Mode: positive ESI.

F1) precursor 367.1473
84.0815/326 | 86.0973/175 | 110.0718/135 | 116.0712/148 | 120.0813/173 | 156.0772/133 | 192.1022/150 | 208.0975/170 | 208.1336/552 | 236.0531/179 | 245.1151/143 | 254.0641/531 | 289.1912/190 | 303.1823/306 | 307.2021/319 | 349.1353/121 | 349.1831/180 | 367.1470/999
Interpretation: Small ions: 156.0772 C6H10N3O2+, 120.0813 C8H10N+, 116.0712 C5H10NO2+, 86.0973 C5H12N+, 84.0815 C5H10N+. Often a marker: 120.0813 (phenylalanine immonium), 86.0973 (leucine or isoleucine immonium), 84.0815 (lysine or pipecolate immonium); isomers are possible. Ranked ion formulas (unconfirmed): C13H27N4O4S2+ (score 0.10, explains 74%). Retention time: 3.5 min.

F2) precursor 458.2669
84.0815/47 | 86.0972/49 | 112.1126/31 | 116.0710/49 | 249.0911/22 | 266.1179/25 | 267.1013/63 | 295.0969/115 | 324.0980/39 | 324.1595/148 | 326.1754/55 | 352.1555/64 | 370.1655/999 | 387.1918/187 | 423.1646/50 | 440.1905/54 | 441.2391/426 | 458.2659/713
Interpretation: Ion formula probably C25H36N3O5+. A better scan would help confirm this. Retention time: 3.4 min.

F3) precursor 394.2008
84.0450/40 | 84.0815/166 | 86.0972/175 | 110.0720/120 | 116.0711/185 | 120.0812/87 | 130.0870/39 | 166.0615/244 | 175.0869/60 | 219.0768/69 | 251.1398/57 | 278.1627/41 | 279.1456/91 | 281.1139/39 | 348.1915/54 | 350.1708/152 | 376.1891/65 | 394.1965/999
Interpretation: Small ions: 120.0812 C8H10N+, 116.0711 C5H10NO2+, 86.0972 C5H12N+, 84.0815 C5H10N+, 84.0450 C4H6NO+. Often a marker: 120.0812 (phenylalanine immonium), 86.0972 (leucine or isoleucine immonium), 84.0815 (lysine or pipecolate immonium); isomers are possible. Retention time: 3.5 min.

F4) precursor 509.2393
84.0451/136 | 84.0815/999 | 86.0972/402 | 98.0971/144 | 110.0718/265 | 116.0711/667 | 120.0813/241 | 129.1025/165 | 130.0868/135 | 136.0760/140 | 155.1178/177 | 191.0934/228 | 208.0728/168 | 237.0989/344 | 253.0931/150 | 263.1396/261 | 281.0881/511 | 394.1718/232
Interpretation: Small ions: 129.1025 C6H13N2O+, 120.0813 C8H10N+, 116.0711 C5H10NO2+, 86.0972 C5H12N+, 84.0815 C5H10N+. Often a marker: 120.0813 (phenylalanine immonium), 86.0972 (leucine or isoleucine immonium), 84.0815 (lysine or pipecolate immonium); isomers are possible. Retention time: 3.1 min.

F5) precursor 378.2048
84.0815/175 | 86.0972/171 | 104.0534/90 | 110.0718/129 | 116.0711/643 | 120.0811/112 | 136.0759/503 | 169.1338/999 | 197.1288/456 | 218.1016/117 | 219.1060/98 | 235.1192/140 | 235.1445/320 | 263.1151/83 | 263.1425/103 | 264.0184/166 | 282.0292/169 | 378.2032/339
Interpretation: Tentatively Val-Tyr-Pro, CC(C)C(N)C(=O)NC(Cc1ccc(O)cc1)C(=O)N1CCCC1C(=O)O or a related isomer (C19H27N3O5, [M+H]+). Class: Carboxylic acids and derivatives. Retention time: 2.8 min.
Chance of each structure for C19H27N3O5 [M+H]+: Val-Tyr-Pro, CC(C)C(N)C(=O)NC(Cc1ccc(O)cc1)C(=O)N1CCCC1C(=O)O 0.33; Tyr-Val-Pro, CC(C)C(NC(=O)C(N)Cc1ccc(O)cc1)C(=O)N1CCCC1C(=O)O 0.09; none of these 0.58

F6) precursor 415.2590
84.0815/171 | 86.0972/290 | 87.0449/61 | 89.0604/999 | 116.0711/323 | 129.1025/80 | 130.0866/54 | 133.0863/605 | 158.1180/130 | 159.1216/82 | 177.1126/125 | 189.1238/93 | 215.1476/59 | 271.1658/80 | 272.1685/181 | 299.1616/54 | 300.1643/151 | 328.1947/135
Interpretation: Small ions: 133.0863 C6H13O3+, 116.0711 C5H10NO2+, 89.0604 C4H9O2+, 86.0972 C5H12N+, 84.0815 C5H10N+. Often a marker: 133.0863 (polyethylene glycol unit), 89.0604 (polyethylene glycol unit), 86.0972 (leucine or isoleucine immonium); isomers are possible. Retention time: 3.6 min.

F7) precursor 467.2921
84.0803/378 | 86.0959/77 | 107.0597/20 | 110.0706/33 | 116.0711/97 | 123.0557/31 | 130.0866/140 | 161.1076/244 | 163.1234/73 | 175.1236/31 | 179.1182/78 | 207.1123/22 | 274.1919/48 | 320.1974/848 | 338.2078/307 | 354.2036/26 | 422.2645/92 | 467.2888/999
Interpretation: Small ions: 161.1076 C10H13N2+, 130.0866 C6H12NO2+, 116.0711 C5H10NO2+, 86.0959 C5H12N+, 84.0803 C5H10N+. Often a marker: 84.0803 (lysine or pipecolate immonium); isomers are possible. Retention time: 3.5 min.

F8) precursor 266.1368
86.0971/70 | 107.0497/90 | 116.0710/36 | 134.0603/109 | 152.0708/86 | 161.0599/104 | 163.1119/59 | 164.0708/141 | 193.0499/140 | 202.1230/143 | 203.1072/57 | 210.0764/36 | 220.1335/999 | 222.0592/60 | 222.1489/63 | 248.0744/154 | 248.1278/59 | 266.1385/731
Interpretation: Small ions: 86.0971 C5H12N+. Retention time: 3.0 min.

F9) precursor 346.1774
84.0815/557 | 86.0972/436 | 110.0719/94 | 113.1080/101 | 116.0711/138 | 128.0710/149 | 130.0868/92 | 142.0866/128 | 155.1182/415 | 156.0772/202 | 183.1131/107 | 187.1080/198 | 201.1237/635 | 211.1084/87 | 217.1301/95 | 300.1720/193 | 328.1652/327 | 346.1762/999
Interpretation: Precursor loses CH2O2 to 300.1720. Ion formula probably C18H24N3O4+. Retention time: 3.3 min.
Chance of each structure for C18H23N3O4 [M+H]+: CC(=O)NC(CCCCNCC(=O)c1c[nH]c2ccccc12)C(=O)O (in silico) 0.16; none of these 0.84

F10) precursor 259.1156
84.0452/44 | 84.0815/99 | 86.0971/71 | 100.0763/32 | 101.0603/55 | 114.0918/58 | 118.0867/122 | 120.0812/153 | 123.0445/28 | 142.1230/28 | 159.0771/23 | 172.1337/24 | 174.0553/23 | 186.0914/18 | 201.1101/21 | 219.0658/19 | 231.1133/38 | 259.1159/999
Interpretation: Small ions: 120.0812 C8H10N+, 118.0867 C5H12NO2+, 114.0918 C6H12NO+, 86.0971 C5H12N+, 84.0815 C5H10N+. Often a marker: 120.0812 (phenylalanine immonium), 86.0971 (leucine or isoleucine immonium), 84.0815 (lysine or pipecolate immonium); isomers are possible. Retention time: 3.1 min.

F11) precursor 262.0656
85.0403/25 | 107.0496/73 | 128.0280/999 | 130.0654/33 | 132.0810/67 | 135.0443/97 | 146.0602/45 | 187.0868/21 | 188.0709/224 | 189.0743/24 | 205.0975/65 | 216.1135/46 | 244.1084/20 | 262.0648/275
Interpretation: Small ions: 132.0810 C9H10N+, 107.0496 C7H7O+. Ranked ion formulas (unconfirmed): C12H12N3O2S+ (score 0.16, explains 75%). Retention time: 2.7 min.

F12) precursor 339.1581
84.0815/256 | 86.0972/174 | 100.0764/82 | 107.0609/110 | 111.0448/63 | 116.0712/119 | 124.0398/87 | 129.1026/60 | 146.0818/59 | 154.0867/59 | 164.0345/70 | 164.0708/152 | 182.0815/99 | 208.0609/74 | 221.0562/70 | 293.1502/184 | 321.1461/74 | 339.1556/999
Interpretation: Small ions: 124.0398 C6H6NO2+, 116.0712 C5H10NO2+, 107.0609 C6H7N2+, 86.0972 C5H12N+, 84.0815 C5H10N+. Often a marker: 86.0972 (leucine or isoleucine immonium), 84.0815 (lysine or pipecolate immonium); isomers are possible. Retention time: 2.9 min.

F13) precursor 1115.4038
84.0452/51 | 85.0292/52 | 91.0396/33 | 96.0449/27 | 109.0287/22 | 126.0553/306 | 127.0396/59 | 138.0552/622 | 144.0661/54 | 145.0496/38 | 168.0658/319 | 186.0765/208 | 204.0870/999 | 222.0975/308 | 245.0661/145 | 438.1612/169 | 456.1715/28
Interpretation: Small ions: 144.0661 C6H10NO3+, 138.0552 C7H8NO2+, 127.0396 C6H7O3+, 126.0553 C6H8NO2+, 85.0292 C4H5O2+. Retention time: 2.4 min.

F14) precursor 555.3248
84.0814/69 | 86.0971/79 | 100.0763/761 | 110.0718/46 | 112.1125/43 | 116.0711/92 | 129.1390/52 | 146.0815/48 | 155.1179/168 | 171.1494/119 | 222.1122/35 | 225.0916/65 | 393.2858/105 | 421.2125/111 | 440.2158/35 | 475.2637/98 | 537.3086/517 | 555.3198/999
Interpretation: Small ions: 129.1390 C7H17N2+, 116.0711 C5H10NO2+, 100.0763 C5H10NO+, 86.0971 C5H12N+, 84.0814 C5H10N+. Retention time: 3.4 min.

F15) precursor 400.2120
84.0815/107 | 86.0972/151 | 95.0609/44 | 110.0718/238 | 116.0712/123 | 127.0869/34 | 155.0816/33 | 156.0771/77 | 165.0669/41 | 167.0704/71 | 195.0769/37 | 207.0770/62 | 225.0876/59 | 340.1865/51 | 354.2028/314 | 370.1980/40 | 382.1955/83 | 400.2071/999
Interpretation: Small ions: 156.0771 C6H10N3O2+, 116.0712 C5H10NO2+, 95.0609 C5H7N2+, 86.0972 C5H12N+, 84.0815 C5H10N+. Often a marker: 86.0972 (leucine or isoleucine immonium), 84.0815 (lysine or pipecolate immonium); isomers are possible. Retention time: 2.9 min.

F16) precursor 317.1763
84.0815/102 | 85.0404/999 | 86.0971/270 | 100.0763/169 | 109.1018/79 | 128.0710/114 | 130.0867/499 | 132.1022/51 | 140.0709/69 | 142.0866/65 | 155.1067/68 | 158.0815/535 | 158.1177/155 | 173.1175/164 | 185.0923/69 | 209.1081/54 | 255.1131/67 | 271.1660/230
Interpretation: Small ions: 109.1018 C8H13+, 100.0763 C5H10NO+, 86.0971 C5H12N+, 85.0404 C3H5N2O+, 84.0815 C5H10N+. Often a marker: 86.0971 (leucine or isoleucine immonium); isomers are possible. Retention time: 3.2 min.

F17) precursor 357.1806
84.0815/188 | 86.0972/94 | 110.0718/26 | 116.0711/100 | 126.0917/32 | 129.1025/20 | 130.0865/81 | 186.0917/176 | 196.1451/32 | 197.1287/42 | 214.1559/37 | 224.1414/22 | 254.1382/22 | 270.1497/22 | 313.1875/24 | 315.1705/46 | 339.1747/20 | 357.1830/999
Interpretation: Precursor loses C2H2O to 315.1705. Likely formula C20H24N2O4 ([M+H]+, ion C20H25N2O4+). Retention time: 3.0 min.

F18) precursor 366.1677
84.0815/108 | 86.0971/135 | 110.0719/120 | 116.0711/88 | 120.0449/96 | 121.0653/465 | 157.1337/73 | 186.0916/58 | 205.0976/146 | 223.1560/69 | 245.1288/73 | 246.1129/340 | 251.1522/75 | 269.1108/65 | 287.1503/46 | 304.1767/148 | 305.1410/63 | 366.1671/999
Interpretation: Small ions: 121.0653 C8H9O+, 116.0711 C5H10NO2+, 86.0971 C5H12N+, 84.0815 C5H10N+. Often a marker: 86.0971 (leucine or isoleucine immonium), 84.0815 (lysine or pipecolate immonium); isomers are possible. Retention time: 3.1 min.

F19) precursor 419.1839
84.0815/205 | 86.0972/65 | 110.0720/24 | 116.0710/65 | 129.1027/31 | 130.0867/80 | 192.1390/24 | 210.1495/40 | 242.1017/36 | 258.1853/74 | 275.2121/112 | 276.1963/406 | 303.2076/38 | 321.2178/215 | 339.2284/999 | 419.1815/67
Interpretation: Precursor loses SO3 to 339.2284. Small ions: 130.0867 C6H12NO2+, 116.0710 C5H10NO2+, 86.0972 C5H12N+, 84.0815 C5H10N+. Often a marker: 84.0815 (lysine or pipecolate immonium); isomers are possible. Ranked ion formulas (unconfirmed): C18H31N2O7S+ (score 0.13, explains 94%). Retention time: 3.5 min.

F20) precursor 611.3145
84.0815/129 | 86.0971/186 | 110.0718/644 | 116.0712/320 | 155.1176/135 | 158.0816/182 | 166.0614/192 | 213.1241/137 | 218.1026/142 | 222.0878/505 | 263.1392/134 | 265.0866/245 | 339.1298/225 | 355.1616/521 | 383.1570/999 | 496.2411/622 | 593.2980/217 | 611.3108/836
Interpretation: Small ions: 158.0816 C7H12NO3+, 116.0712 C5H10NO2+, 86.0971 C5H12N+, 84.0815 C5H10N+. Often a marker: 86.0971 (leucine or isoleucine immonium); isomers are possible. Retention time: 3.3 min.

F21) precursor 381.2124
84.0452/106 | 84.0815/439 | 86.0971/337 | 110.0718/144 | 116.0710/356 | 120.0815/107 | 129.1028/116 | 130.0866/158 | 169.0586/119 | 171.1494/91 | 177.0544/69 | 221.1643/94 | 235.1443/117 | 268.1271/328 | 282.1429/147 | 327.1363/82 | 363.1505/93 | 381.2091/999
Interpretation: Small ions: 130.0866 C6H12NO2+, 129.1028 C6H13N2O+, 116.0710 C5H10NO2+, 86.0971 C5H12N+, 84.0815 C5H10N+. Often a marker: 86.0971 (leucine or isoleucine immonium), 84.0815 (lysine or pipecolate immonium); isomers are possible. Retention time: 3.0 min.

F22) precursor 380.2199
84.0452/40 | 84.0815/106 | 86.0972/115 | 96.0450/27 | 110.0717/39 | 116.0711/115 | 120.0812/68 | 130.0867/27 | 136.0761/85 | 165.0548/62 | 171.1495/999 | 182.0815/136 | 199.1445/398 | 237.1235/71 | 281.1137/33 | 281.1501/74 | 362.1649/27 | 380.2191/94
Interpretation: Tentatively Val-Val-Tyr, CC(C)C(N)C(=O)NC(C(=O)NC(Cc1ccc(O)cc1)C(=O)O)C(C)C or a related isomer (C19H29N3O5, [M+H]+). Class: Polypeptides. Retention time: 2.9 min.
Chance of each structure for C19H29N3O5 [M+H]+: Val-Val-Tyr, CC(C)C(N)C(=O)NC(C(=O)NC(Cc1ccc(O)cc1)C(=O)O)C(C)C 0.30; none of these 0.70

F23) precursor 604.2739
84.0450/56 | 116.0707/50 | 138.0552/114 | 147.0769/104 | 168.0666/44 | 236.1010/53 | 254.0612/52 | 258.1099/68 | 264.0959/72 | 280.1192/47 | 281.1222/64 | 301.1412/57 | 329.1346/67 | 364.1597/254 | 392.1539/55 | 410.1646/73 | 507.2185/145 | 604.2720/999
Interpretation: Small ions: 168.0666 C8H10NO3+, 147.0769 C5H11N2O3+, 138.0552 C7H8NO2+, 116.0707 C5H10NO2+, 84.0450 C4H6NO+. Often a marker: 84.0450 (glutamate or glutamine fragment); isomers are possible. Retention time: 2.5 min.

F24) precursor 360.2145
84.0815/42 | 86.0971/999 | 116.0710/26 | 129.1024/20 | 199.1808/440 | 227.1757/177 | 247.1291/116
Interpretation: Likely formula C16H29N3O6 ([M+H]+, ion C16H30N3O6+). Retention time: 2.6 min.
Chance of each structure for C16H29N3O6 [M+H]+: Ile-Ile-Asp, CCC(C)C(N)C(=O)NC(C(=O)NC(CC(=O)O)C(=O)O)C(C)CC 0.11; Ile-Leu-Asp, CCC(C)C(N)C(=O)NC(CC(C)C)C(=O)NC(CC(=O)O)C(=O)O 0.09; Leu-Ile-Asp, CCC(C)C(NC(=O)C(N)CC(C)C)C(=O)NC(CC(=O)O)C(=O)O 0.08; Leu-Leu-Asp, CC(C)CC(N)C(=O)NC(CC(C)C)C(=O)NC(CC(=O)O)C(=O)O 0.06; none of these 0.66

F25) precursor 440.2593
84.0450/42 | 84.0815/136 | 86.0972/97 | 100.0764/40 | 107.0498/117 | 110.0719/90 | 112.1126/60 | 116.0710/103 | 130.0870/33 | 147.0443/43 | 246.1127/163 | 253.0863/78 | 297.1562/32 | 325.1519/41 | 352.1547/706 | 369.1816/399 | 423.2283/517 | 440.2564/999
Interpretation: Small ions: 116.0710 C5H10NO2+, 112.1126 C7H14N+, 107.0498 C7H7O+, 86.0972 C5H12N+, 84.0815 C5H10N+. Often a marker: 84.0815 (lysine or pipecolate immonium); isomers are possible. Retention time: 3.0 min.

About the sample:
Organism or sample type: Mus musculus
Mass spectrometer: Q Exactive
Study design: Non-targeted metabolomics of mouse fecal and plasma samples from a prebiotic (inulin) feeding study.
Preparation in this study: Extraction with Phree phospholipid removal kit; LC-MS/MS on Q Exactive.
Extract: Phree phospholipid removal kit
Material: feces
Treatment: inulin prebiotic
Study: Plasma and Fecal Samples
